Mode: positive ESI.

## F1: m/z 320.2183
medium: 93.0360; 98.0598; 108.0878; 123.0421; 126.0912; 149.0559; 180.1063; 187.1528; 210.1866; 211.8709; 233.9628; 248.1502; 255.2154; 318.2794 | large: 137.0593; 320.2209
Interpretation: Ion formula C19H30NO3+; adduct and structure open. A better scan would help confirm this. It comes off at 5.5 min.

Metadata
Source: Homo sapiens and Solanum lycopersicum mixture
Mass spectrometer: maXis
Preparation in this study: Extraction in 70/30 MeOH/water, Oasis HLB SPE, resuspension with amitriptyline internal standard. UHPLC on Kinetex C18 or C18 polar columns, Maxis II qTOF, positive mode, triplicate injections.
Sample metadata: extract: 70/30 methanol/water, SPE Oasis HLB; serum percent: 25; material: mixture of human serum (NIST SRM 1950), human fecal extracts and tomato seedling extract
Project: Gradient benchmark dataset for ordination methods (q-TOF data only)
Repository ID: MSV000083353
